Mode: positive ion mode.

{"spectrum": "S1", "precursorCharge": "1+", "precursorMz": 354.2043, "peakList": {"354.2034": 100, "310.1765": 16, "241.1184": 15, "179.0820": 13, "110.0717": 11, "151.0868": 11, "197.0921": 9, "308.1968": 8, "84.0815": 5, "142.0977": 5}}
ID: Ion formula probably C17H28N3O5+. Confidence 0.73. Elutes at 2.7 min.
Peak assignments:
  354.2034: C17H28N3O5+ (precursor)
  310.1765: C15H24N3O4+ (loss of C2H4O)
  308.1968: C16H26N3O3+ (loss of CH2O2)
  241.1184: C11H17N2O4+ (loss of C6H11NO)
  197.0921: C9H13N2O3+ (loss of C8H15NO2)
  179.0820: C9H11N2O2+ (loss of C8H17NO3)
  151.0868: C8H11N2O+
  142.0977: C6H12N3O+
  110.0717: C5H8N3+
  84.0815: C5H10N+

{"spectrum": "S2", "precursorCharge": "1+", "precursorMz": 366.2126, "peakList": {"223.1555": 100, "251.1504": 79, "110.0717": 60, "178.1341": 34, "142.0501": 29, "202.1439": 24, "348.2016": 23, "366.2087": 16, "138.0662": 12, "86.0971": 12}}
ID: Neutral losses: H2O to 348.2016. Low-mass fragments fit 142.0501 C6H8NO3+, 138.0662 C6H8N3O+, 86.0971 C5H12N+. Elutes at 2.4 min.

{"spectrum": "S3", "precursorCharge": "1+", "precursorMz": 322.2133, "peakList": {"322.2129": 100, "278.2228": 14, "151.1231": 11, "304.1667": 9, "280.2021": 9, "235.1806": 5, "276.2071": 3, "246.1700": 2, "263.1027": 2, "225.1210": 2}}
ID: Ion formula probably C17H28N3O3+. This scan alone may not settle the call. Confidence 0.76. Elutes at 2.8 min.
Peak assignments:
  322.2129: C17H28N3O3+ (precursor)
  280.2021: C15H26N3O2+ (loss of C2H2O)
  278.2228: C16H28N3O+ (loss of CO2)
  276.2071: C16H26N3O+ (loss of CH2O2)
  235.1806: C14H23N2O+ (loss of C3H5NO2)
  151.1231: C9H15N2+ (loss of C8H13NO3)
Ranked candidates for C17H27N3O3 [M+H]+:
  12% CC(=O)NC(CCCCNCCCCc1cccnc1)C(=O)O (in silico)
  88% not listed

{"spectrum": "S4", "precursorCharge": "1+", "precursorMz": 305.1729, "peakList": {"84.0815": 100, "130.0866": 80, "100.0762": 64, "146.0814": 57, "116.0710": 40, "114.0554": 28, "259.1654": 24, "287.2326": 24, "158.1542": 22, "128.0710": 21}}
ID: Low-mass fragments fit 158.1542 C9H20NO+, 146.0814 C6H12NO3+, 130.0866 C6H12NO2+, 128.0710 C6H10NO2+, 116.0710 C5H10NO2+, 114.0554 C5H8NO2+, 100.0762 C5H10NO+, 84.0815 C5H10N+. Elutes at 2.4 min.

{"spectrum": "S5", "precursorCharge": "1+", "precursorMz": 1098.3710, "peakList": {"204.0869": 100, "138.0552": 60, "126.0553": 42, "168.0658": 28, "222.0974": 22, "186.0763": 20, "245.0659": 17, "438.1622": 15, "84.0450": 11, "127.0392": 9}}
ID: Low-mass fragments fit 168.0658 C8H10NO3+, 138.0552 C7H8NO2+, 127.0392 C6H7O3+, 126.0553 C6H8NO2+, 84.0450 C4H6NO+. Elutes at 2.5 min.

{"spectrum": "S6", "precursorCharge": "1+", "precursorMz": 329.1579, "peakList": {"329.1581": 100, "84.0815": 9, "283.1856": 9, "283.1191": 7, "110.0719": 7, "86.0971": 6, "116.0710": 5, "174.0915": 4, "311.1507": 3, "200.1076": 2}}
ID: Low-mass fragments fit 116.0710 C5H10NO2+, 86.0971 C5H12N+, 84.0815 C5H10N+. Elutes at 2.5 min.

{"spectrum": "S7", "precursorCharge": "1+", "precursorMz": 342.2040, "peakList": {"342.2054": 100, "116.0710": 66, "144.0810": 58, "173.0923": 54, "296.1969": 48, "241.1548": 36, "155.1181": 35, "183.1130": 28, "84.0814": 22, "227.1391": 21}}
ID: Ranked ion formulas (unconfirmed): C16H28N3O5+ (96% of fragment height). Low-mass fragments fit 173.0923 C7H13N2O3+, 155.1181 C8H15N2O+, 144.0810 C10H10N+, 116.0710 C5H10NO2+, 84.0814 C5H10N+. Elutes at 2.9 min.

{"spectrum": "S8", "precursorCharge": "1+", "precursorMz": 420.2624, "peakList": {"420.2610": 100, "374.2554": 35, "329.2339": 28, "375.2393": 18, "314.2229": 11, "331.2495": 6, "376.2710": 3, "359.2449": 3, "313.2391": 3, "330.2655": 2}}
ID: No annotation. Elutes at 2.8 min.

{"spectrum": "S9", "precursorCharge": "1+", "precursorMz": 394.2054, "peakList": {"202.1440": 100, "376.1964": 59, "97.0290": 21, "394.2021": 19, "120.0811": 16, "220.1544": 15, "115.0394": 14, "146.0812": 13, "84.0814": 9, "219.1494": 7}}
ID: Ranked ion formulas (unconfirmed): C21H32NO4S+ (81% of fragment height). The first would be C21H31NO4S as [M+H]+. Assuming C21H32NO4S+: assigned ions: 376.1964 C21H30NO3S+, 220.1544 C10H22NO4+, 202.1440 C10H20NO3+, 146.0812 C6H12NO3+, 120.0811 C8H10N+, 115.0394 C5H7O3+, 97.0290 C5H5O2+, 84.0814 C5H10N+. Neutral losses: H2O to 376.1964. Elutes at 2.6 min.

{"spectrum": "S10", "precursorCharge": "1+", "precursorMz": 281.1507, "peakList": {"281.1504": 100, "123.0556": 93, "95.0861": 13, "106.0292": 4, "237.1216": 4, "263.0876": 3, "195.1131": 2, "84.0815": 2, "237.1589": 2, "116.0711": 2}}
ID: Ion formula probably C14H21N2O4+. Confidence 0.72. Elutes at 2.8 min.
Peak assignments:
  281.1504: C14H21N2O4+ (precursor)
  123.0556: C6H7N2O+ (loss of C8H14O3)
  106.0292: C6H4NO+ (loss of C8H17NO3)
  95.0861: C7H11+ (loss of C7H10N2O4)

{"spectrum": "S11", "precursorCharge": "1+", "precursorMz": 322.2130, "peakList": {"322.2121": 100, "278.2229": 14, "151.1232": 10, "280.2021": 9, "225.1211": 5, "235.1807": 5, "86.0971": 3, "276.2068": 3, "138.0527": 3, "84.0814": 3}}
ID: Ion formula probably C17H28N3O3+. This scan alone may not settle the call. Confidence 0.76. Elutes at 2.7 min.
Peak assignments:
  322.2121: C17H28N3O3+ (precursor)
  280.2021: C15H26N3O2+ (loss of C2H2O)
  278.2229: C16H28N3O+ (loss of CO2)
  276.2068: C16H26N3O+ (loss of CH2O2)
  235.1807: C14H23N2O+ (loss of C3H5NO2)
  151.1232: C9H15N2+ (loss of C8H13NO3)
  86.0971: C5H12N+
  84.0814: C5H10N+
Ranked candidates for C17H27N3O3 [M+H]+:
  12% CC(=O)NC(CCCCNCCCCc1cccnc1)C(=O)O (in silico)
  88% not listed

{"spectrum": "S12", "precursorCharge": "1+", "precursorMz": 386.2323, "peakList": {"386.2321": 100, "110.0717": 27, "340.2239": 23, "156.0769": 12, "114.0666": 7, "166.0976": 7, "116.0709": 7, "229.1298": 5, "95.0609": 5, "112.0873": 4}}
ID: Low-mass fragments fit 166.0976 C8H12N3O+, 156.0769 C6H10N3O2+, 116.0709 C5H10NO2+, 114.0666 C4H8N3O+, 112.0873 C5H10N3+, 110.0717 C5H8N3+, 95.0609 C5H7N2+. Elutes at 2.8 min.

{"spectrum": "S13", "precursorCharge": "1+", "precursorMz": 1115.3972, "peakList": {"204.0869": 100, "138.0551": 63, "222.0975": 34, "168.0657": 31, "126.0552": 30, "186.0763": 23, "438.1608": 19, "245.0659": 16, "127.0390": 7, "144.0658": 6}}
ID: Low-mass fragments fit 144.0658 C6H10NO3+, 138.0551 C7H8NO2+, 126.0552 C6H8NO2+. Elutes at 2.5 min.

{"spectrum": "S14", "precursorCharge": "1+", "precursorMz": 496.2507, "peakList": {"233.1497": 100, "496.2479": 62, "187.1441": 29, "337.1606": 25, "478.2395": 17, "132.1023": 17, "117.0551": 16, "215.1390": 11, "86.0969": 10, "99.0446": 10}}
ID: Ranked ion formulas (unconfirmed): C20H38N3O11+ (97% of fragment height). The first would be C20H37N3O11 as [M+H]+. Assuming C20H38N3O11+: assigned ions: 478.2395 C20H36N3O10+, 337.1606 C13H25N2O8+, 233.1497 C10H21N2O4+, 215.1390 C10H19N2O3+, 187.1441 C9H19N2O2+, 132.1023 C6H14NO2+, 117.0551 C5H9O3+, 99.0446 C5H7O2+, 86.0969 C5H12N+. Neutral losses: H2O to 478.2395. Elutes at 2.7 min.

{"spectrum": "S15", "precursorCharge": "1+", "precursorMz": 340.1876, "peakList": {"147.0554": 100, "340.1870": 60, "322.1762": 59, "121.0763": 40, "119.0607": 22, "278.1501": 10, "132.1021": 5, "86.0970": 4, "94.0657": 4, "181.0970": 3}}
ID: C16H26N3O5+; most likely C16H25N3O5 as [M+H]+. No structure assigned. Class: Carboxylic acids and derivatives. Confidence 0.87. Elutes at 2.7 min.
Peak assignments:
  340.1870: C16H26N3O5+ (precursor)
  322.1762: C16H24N3O4+ (loss of H2O)
  278.1501: C14H20N3O3+ (loss of C2H6O2)
  147.0554: C8H7N2O+ (loss of C8H19NO4)
  132.1021: C6H14NO2+
  121.0763: C7H9N2+
  119.0607: C7H7N2+
  86.0970: C5H12N+

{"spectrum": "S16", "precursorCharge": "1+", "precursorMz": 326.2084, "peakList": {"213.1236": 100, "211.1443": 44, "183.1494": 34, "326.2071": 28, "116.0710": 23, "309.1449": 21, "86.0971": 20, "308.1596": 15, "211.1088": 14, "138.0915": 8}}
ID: [M+H]+ of C16H27N3O4; a weak lead is Ile-Pro-Pro, CCC(C)C(N)C(=O)N1CCCC1C(=O)N1CCCC1C(=O)O or something close to it. Class: Polypeptides. Confidence 0.51. Elutes at 2.5 min.
Peak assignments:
  326.2071: C16H28N3O4+ (precursor)
  213.1236: C10H17N2O3+ (loss of C6H11NO)
  211.1443: C11H19N2O2+ (loss of C5H9NO2)
  211.1088: C10H15N2O3+ (loss of C6H13NO)
  183.1494: C10H19N2O+ (loss of C6H9NO3)
  138.0915: C8H12NO+ (loss of C8H16N2O3)
  116.0710: C5H10NO2+
  86.0971: C5H12N+
Ranked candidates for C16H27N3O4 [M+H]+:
  24% Ile-Pro-Pro, CCC(C)C(N)C(=O)N1CCCC1C(=O)N1CCCC1C(=O)O
  22% Leu-Pro-Pro, CC(C)CC(N)C(=O)N1CCCC1C(=O)N1CCCC1C(=O)O
  54% not listed

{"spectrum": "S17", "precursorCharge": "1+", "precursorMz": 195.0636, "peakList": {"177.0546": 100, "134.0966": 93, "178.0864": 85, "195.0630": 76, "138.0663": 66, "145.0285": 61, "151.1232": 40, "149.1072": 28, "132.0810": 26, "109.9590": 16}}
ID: Ion formula probably C8H12NaO4+. The call may need more than this one scan. Elutes at 2.3 min.

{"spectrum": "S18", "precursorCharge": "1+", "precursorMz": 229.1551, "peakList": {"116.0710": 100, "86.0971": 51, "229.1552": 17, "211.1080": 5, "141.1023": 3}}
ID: [M+H]+ of C11H20N2O3; a weak lead is H-Ile-Pro-OH, CCC(C)C(N)C(=O)N1CCCC1C(=O)O or something close to it. Class: Carboxylic acids and derivatives. Confidence 0.51. Elutes at 2.4 min.
Peak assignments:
  229.1552: C11H21N2O3+ (precursor)
  116.0710: C5H10NO2+ (loss of C6H11NO)
  86.0971: C5H12N+ (loss of C6H9NO3)
Ranked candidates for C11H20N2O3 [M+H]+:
  18% H-Ile-Pro-OH, CCC(C)C(N)C(=O)N1CCCC1C(=O)O
  14% Leucylproline, CC(C)CC(N)C(=O)N1CCCC1C(=O)O
  68% not listed

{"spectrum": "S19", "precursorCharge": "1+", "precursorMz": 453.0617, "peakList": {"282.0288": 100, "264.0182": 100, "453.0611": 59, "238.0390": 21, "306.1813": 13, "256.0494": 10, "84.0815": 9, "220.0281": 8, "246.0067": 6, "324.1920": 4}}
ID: Ranked ion formulas (unconfirmed): C18H17N2O10S+ (86% of fragment height). Low-mass fragments fit 84.0815 C5H10N+. Elutes at 2.8 min.

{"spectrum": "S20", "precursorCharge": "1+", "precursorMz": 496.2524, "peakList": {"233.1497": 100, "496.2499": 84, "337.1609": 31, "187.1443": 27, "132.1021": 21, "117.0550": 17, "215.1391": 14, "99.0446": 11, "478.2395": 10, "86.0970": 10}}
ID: Ranked ion formulas (unconfirmed): C20H38N3O11+ (97% of fragment height). Low-mass fragments fit 132.1021 C6H14NO2+, 117.0550 C5H9O3+, 99.0446 C5H7O2+, 86.0970 C5H12N+. Elutes at 2.5 min.

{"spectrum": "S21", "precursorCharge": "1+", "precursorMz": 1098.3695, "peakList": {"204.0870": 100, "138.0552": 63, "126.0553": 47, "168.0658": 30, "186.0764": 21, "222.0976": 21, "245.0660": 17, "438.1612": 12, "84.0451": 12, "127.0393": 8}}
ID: Low-mass fragments fit 168.0658 C8H10NO3+, 138.0552 C7H8NO2+, 127.0393 C6H7O3+, 126.0553 C6H8NO2+, 84.0451 C4H6NO+. Elutes at 2.4 min.

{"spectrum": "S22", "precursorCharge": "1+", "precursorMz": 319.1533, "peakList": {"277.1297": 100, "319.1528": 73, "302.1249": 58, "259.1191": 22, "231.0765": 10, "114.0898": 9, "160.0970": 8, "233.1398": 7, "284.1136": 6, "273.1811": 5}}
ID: Ion formula probably C14H19N6O3+. Confidence 0.77. Elutes at 2.9 min.
Peak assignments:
  319.1528: C14H19N6O3+ (precursor)
  302.1249: C14H16N5O3+ (loss of NH3)
  284.1136: C14H14N5O2+ (loss of H2O + NH3)
  277.1297: C13H17N4O3+ (loss of CH2N2)
  259.1191: C13H15N4O2+ (loss of CH4N2O)
  233.1398: C12H17N4O+ (loss of C2H2N2O2)
  231.0765: C12H11N2O3+ (loss of C2H8N4)
  160.0970: C7H14NO3+ (loss of C7H5N5)

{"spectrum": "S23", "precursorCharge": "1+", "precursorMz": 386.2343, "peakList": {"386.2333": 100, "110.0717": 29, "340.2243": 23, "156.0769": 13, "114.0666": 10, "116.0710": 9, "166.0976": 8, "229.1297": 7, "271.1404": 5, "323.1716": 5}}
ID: Low-mass fragments fit 166.0976 C8H12N3O+, 156.0769 C6H10N3O2+, 116.0710 C5H10NO2+, 114.0666 C4H8N3O+. Elutes at 2.8 min.

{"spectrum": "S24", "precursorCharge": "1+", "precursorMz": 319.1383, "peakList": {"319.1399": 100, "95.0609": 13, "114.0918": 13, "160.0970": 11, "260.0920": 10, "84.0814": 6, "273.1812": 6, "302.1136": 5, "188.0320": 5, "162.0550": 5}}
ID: Likely metal adduct ion. Confidence 0.54. Elutes at 2.6 min.

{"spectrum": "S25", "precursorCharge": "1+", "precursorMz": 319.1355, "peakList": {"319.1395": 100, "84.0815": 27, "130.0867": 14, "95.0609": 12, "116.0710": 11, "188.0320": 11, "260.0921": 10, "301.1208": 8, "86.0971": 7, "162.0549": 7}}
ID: Low-mass fragments fit 116.0710 C5H10NO2+, 95.0609 C5H7N2+, 86.0971 C5H12N+, 84.0815 C5H10N+. Elutes at 2.6 min.

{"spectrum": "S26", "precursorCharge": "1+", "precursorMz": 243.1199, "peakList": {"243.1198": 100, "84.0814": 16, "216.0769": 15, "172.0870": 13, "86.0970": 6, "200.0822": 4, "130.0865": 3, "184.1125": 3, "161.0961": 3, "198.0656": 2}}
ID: Unknown. Elutes at 2.4 min.

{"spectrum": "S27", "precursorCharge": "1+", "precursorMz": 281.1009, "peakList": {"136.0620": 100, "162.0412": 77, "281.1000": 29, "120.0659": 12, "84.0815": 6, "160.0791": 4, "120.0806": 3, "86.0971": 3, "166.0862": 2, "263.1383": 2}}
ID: Tentatively 3-hydroxy-2-(7H-purin-6-ylcarbamoylamino)butanoic acid, CC(O)C(NC(=O)Nc1ncnc2nc[nH]c12)C(=O)O (C10H12N6O4, [M+H]+). Confidence 0.65. Elutes at 2.3 min.
Peak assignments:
  281.1000: C10H13N6O4+ (precursor)
  162.0412: C6H4N5O+ (loss of C4H9NO3)
  136.0620: C5H6N5+ (loss of C5H7NO4)
  120.0659: C4H10NO3+ (loss of C6H3N5O)
  84.0815: C5H10N+ (loss of C5H3N5O4)
Ranked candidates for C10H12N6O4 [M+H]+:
  65% 3-hydroxy-2-(7H-purin-6-ylcarbamoylamino)butanoic acid, CC(O)C(NC(=O)Nc1ncnc2nc[nH]c12)C(=O)O
  35% not listed

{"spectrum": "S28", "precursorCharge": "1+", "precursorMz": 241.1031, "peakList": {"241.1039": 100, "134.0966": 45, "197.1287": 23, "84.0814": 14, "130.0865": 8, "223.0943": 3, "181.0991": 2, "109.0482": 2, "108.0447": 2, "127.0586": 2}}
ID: Low-mass fragments fit 84.0814 C5H10N+. Elutes at 2.6 min.

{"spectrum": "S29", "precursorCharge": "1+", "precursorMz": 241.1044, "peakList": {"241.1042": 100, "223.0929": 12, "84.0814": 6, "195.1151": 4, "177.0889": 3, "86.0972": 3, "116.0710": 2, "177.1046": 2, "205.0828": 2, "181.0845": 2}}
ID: Neutral losses: 2 H2O to 205.0828, C2H4O2 to 181.0845, CH2O2 + H2O to 177.0889. Elutes at 2.5 min.

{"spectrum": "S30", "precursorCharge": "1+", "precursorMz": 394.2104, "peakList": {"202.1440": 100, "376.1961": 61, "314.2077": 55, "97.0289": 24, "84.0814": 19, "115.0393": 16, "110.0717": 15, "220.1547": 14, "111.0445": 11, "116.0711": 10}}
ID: Low-mass fragments fit 116.0711 C5H10NO2+, 115.0393 C5H7O3+, 111.0445 C6H7O2+, 97.0289 C5H5O2+, 84.0814 C5H10N+. Elutes at 2.6 min.

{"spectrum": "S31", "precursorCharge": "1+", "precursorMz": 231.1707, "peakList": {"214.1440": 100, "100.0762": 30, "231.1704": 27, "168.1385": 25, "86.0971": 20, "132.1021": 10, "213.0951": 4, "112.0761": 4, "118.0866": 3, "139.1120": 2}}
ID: [M+H]+ of C11H22N2O3; a weak lead is 2-(5-aminopentanoylamino)-4-methylpentanoic acid, CC(C)CC(NC(=O)CCCCN)C(=O)O or something close to it. Class: Carboxylic acids and derivatives. Confidence 0.64. Elutes at 2.5 min.
Peak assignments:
  231.1704: C11H23N2O3+ (precursor)
  214.1440: C11H20NO3+ (loss of NH3)
  168.1385: C10H18NO+ (loss of CH5NO2)
  132.1021: C6H14NO2+ (loss of C5H9NO)
  112.0761: C6H10NO+ (loss of C5H13NO2)
  100.0762: C5H10NO+ (loss of C6H13NO2)
  86.0971: C5H12N+ (loss of C6H11NO3)
Ranked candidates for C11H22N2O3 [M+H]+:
  64% 2-(5-aminopentanoylamino)-4-methylpentanoic acid, CC(C)CC(NC(=O)CCCCN)C(=O)O
  36% not listed

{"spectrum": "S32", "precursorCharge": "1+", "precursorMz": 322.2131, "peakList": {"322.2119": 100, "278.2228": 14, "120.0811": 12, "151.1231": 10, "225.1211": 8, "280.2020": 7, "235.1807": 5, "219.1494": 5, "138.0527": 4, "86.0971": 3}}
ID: Ion formula probably C17H28N3O3+. This scan alone may not settle the call. Confidence 0.76. Elutes at 2.6 min.
Peak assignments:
  322.2119: C17H28N3O3+ (precursor)
  280.2020: C15H26N3O2+ (loss of C2H2O)
  278.2228: C16H28N3O+ (loss of CO2)
  235.1807: C14H23N2O+ (loss of C3H5NO2)
  219.1494: C13H19N2O+ (loss of C4H9NO2)
  151.1231: C9H15N2+ (loss of C8H13NO3)
  120.0811: C8H10N+
  86.0971: C5H12N+
Ranked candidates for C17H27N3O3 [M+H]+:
  12% CC(=O)NC(CCCCNCCCCc1cccnc1)C(=O)O (in silico)
  88% not listed

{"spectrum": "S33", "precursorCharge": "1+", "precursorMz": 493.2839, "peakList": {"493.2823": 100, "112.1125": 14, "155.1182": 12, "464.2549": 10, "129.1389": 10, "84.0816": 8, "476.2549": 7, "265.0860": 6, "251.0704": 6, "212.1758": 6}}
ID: [M+H]+ of C28H36N4O4; a weak lead is O=C1C2c3cc(ccc3OC2c2ccc(O)cc2)C2CC(O)=NCCCN1CCCCNCCCN2 or something close to it. Class: 2-arylbenzofuran flavonoids. Confidence 0.52. Elutes at 2.5 min.
Peak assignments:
  493.2823: C28H37N4O4+ (precursor)
  476.2549: C28H34N3O4+ (loss of NH3)
  464.2549: C27H34N3O4+ (loss of CH3N)
  265.0860: C17H13O3+
  251.0704: C16H11O3+
  212.1758: C11H22N3O+
  155.1182: C8H15N2O+
  129.1389: C7H17N2+
  112.1125: C7H14N+
  84.0816: C5H10N+
Ranked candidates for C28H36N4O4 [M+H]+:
  42% O=C1C2c3cc(ccc3OC2c2ccc(O)cc2)C2CC(O)=NCCCN1CCCCNCCCN2
  13% O=C1CC2NCCCNCCCCN(CCCN1)C(=O)C1c3c(cccc32)OC1c1ccc(O)cc1
  6% O=C1CC2NCCCNCCCCN(CCCN1)C(=O)C=Cc1ccc(O)c(c1)Oc1ccc2cc1
  39% not listed

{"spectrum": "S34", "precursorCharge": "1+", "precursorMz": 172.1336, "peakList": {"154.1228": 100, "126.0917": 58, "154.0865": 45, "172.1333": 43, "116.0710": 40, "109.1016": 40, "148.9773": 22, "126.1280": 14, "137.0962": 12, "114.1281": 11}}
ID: C9H18NO2+; most likely C9H17NO2 as [M+H]+. No structure assigned. Confidence 0.74. Elutes at 2.4 min.
Peak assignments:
  172.1333: C9H18NO2+ (precursor)
  154.1228: C9H16NO+ (loss of H2O)
  137.0962: C9H13O+ (loss of H2O + NH3)
  126.1280: C8H16N+ (loss of CH2O2)
  126.0917: C7H12NO+ (loss of C2H6O)
  116.0710: C5H10NO2+ (loss of C4H8)
  114.1281: C7H16N+ (loss of C2H2O2)
  109.1016: C8H13+ (loss of CH5NO2)

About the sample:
Organism: Mus musculus
MS platform: Q Exactive
Study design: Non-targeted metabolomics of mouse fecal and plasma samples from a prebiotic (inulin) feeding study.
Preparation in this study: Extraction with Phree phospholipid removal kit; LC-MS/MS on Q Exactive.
Run details: treatment: inulin prebiotic; material: feces; extract: Phree phospholipid removal kit
Dataset: Plasma and Fecal Samples
